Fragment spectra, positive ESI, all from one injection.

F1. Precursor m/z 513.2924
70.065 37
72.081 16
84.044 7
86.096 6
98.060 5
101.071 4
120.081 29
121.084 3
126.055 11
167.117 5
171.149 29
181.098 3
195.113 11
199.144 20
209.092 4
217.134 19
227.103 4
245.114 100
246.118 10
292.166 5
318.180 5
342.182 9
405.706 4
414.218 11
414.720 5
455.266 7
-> Low-mass fragments fit 120.081 C8H10N+, 86.096 C5H12N+, 84.044 C4H6NO+, 72.081 C4H10N+, 70.065 C4H8N+. Often a marker: 120.081 (phenylalanine immonium), 70.065 (proline immonium); isomers are possible. Formula: undetermined. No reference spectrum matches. It comes off at 203 s.

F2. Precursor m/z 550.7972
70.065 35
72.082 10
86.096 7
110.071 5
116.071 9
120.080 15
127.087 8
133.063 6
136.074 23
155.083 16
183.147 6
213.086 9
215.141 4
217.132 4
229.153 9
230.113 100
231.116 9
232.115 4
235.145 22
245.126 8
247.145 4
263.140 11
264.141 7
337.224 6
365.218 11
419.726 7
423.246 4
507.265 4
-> Low-mass fragments fit 127.087 C6H11N2O+, 116.071 C5H10NO2+, 86.096 C5H12N+, 72.082 C4H10N+, 70.065 C4H8N+. Often a marker: 70.065 (proline immonium); isomers are possible. Formula: undetermined. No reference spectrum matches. It comes off at 206 s.

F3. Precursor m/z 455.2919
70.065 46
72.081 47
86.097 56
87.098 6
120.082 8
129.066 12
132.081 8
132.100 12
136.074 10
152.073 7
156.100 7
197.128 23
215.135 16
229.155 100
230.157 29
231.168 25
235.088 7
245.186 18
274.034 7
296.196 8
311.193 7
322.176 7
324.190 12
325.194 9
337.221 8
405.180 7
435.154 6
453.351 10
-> Low-mass fragments fit 132.081 C9H10N+, 120.082 C8H10N+, 86.097 C5H12N+, 72.081 C4H10N+, 70.065 C4H8N+. Often a marker: 86.097 (leucine or isoleucine immonium), 70.065 (proline immonium); isomers are possible. Formula: undetermined. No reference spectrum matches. It comes off at 210 s.

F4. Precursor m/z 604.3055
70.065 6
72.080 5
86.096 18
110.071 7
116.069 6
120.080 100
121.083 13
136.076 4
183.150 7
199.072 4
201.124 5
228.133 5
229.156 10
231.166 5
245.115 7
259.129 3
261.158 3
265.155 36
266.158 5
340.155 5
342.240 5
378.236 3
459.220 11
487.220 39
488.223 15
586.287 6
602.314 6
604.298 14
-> Likely formula C29H41N5O9 ([M+H]+, ion C29H42N5O9+). It comes off at 212 s.

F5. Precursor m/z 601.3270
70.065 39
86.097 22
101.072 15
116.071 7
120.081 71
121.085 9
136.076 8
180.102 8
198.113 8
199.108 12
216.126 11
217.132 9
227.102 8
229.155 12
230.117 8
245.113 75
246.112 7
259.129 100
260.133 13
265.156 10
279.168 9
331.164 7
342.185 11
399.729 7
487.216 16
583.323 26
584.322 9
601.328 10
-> Low-mass fragments fit 120.081 C8H10N+, 116.071 C5H10NO2+, 101.072 C4H9N2O+, 86.097 C5H12N+, 70.065 C4H8N+. Often a marker: 120.081 (phenylalanine immonium), 86.097 (leucine or isoleucine immonium), 70.065 (proline immonium); isomers are possible. Formula: undetermined. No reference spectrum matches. It comes off at 216 s.

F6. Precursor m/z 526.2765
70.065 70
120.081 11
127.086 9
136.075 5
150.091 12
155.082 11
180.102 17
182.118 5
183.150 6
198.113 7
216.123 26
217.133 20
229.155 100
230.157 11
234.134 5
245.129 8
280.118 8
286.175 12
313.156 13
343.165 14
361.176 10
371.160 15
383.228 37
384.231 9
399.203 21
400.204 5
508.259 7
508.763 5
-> Low-mass fragments fit 120.081 C8H10N+, 70.065 C4H8N+. Often a marker: 70.065 (proline immonium); isomers are possible. Formula: undetermined. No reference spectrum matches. It comes off at 221 s.

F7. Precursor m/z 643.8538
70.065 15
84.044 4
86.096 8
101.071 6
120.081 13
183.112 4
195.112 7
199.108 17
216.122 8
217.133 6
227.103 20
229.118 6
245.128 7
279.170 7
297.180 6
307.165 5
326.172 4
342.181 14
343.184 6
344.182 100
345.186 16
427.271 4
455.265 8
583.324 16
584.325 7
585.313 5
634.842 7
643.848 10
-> Low-mass fragments fit 120.081 C8H10N+, 101.071 C4H9N2O+, 86.096 C5H12N+, 70.065 C4H8N+. Formula: undetermined. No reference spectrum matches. It comes off at 221 s.

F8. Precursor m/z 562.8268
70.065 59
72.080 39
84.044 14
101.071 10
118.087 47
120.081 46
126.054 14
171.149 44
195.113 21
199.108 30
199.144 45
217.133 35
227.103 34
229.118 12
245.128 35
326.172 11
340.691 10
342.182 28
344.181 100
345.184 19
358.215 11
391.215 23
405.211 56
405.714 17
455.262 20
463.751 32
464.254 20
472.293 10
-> Low-mass fragments fit 120.081 C8H10N+, 118.087 C5H12NO2+, 84.044 C4H6NO+, 72.080 C4H10N+, 70.065 C4H8N+. Often a marker: 120.081 (phenylalanine immonium), 70.065 (proline immonium); isomers are possible. Formula: undetermined. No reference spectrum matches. It comes off at 233 s.

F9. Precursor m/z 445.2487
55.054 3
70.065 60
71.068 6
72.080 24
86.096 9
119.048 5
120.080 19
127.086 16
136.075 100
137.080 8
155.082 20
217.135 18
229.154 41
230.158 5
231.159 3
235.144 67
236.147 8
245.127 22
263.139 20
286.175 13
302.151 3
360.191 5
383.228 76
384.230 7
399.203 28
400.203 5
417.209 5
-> Mass differences fit C2H6O to 399.203. Low-mass fragments fit 120.080 C8H10N+, 86.096 C5H12N+, 72.080 C4H10N+, 70.065 C4H8N+. Often a marker: 120.080 (phenylalanine immonium), 70.065 (proline immonium); isomers are possible. Ranked ion formulas (unconfirmed): C23H33N4O5+, score 0.15. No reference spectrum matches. It comes off at 236 s.

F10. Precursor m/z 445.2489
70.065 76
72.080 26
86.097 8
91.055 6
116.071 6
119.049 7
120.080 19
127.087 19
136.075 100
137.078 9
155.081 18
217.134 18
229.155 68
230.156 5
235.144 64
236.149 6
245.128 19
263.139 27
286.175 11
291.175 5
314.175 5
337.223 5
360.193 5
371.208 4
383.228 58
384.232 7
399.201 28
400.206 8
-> Mass differences fit C2H6O to 399.201. Low-mass fragments fit 120.080 C8H10N+, 116.071 C5H10NO2+, 86.097 C5H12N+, 72.080 C4H10N+, 70.065 C4H8N+. Often a marker: 120.080 (phenylalanine immonium), 70.065 (proline immonium); isomers are possible. Ranked ion formulas (unconfirmed): C23H33N4O5+, score 0.18. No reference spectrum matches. It comes off at 244 s.

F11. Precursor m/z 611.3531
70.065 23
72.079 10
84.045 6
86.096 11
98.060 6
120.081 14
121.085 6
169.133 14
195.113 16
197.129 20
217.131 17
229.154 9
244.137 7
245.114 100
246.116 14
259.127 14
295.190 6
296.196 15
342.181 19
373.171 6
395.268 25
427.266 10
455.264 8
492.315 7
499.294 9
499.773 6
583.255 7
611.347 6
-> Low-mass fragments fit 120.081 C8H10N+, 86.096 C5H12N+, 84.045 C4H6NO+, 70.065 C4H8N+. Often a marker: 70.065 (proline immonium); isomers are possible. Formula: undetermined. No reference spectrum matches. It comes off at 249 s.

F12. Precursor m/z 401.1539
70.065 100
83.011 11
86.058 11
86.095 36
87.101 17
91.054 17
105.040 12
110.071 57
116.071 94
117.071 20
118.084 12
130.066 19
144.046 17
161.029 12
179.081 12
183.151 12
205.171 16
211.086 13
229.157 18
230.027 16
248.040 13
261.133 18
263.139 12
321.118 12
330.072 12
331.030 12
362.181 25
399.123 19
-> Low-mass fragments fit 130.066 C9H8N+, 116.071 C5H10NO2+, 91.054 C7H7+, 86.095 C5H12N+, 70.065 C4H8N+. Often a marker: 130.066 (indole methylene), 91.054 (benzyl or tropylium), 86.095 (leucine or isoleucine immonium); isomers are possible. Formula: undetermined. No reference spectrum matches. It comes off at 253 s.

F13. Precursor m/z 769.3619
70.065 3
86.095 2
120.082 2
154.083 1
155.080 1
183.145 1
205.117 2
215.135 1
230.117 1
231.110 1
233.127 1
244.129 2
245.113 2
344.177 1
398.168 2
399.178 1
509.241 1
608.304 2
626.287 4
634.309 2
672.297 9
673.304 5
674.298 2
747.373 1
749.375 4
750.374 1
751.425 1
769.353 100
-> Likely formula C39H50N6O9 ([M+Na]+, ion C39H50N6NaO9+). Class: Polypeptides. Another ion of the same compound would help confirm this. It comes off at 254 s.

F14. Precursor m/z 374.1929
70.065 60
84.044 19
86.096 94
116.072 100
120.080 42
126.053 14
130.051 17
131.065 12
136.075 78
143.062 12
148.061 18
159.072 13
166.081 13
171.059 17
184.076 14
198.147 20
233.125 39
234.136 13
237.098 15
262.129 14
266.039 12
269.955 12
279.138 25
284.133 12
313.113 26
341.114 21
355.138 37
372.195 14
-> Low-mass fragments fit 130.051 C5H8NO3+, 86.096 C5H12N+, 84.044 C4H6NO+, 70.065 C4H8N+. Often a marker: 84.044 (glutamate or glutamine fragment), 70.065 (proline immonium); isomers are possible. Formula: undetermined. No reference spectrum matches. It comes off at 259 s.

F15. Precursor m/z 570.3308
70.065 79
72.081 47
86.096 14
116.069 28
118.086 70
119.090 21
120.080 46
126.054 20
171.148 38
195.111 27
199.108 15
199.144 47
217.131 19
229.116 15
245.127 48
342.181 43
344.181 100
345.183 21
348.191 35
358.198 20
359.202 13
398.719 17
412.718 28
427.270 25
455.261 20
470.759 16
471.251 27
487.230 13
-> Tentative composition C25H44N7O8+. The call may need more than this one scan. It comes off at 265 s.

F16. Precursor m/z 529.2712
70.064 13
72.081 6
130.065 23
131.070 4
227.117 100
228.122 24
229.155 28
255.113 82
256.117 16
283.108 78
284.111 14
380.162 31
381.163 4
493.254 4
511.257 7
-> Tentative composition C27H37N4O7+. Another ion of the same compound would help confirm this. It comes off at 268 s.

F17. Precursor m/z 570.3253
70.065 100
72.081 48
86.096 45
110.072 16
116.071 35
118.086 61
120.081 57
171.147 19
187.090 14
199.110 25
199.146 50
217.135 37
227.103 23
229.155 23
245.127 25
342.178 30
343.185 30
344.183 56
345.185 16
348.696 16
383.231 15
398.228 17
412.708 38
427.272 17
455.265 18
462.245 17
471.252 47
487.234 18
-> Low-mass fragments fit 120.081 C8H10N+, 118.086 C5H12NO2+, 86.096 C5H12N+, 72.081 C4H10N+, 70.065 C4H8N+. Often a marker: 120.081 (phenylalanine immonium), 86.096 (leucine or isoleucine immonium), 70.065 (proline immonium); isomers are possible. Formula: undetermined. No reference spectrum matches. It comes off at 272 s.

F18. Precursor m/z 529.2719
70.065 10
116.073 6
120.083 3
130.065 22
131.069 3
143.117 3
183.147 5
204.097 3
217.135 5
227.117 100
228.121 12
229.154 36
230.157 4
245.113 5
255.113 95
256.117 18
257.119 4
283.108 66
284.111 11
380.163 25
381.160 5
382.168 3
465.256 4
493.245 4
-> Tentative composition C27H37N4O7+. Another ion of the same compound would help confirm this. It comes off at 272 s.

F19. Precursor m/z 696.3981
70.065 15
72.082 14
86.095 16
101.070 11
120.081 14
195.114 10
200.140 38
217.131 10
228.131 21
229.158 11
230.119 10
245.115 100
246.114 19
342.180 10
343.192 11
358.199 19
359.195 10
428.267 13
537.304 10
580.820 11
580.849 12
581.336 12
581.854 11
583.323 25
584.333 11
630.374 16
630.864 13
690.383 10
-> Low-mass fragments fit 120.081 C8H10N+, 101.070 C4H9N2O+, 86.095 C5H12N+, 72.082 C4H10N+, 70.065 C4H8N+. Often a marker: 86.095 (leucine or isoleucine immonium), 70.065 (proline immonium); isomers are possible. Formula: undetermined. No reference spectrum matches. It comes off at 288 s.

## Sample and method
Instrument: Xevo G2 Q-Tof
Run type: medium control
Study: Stachybotrys at
Repository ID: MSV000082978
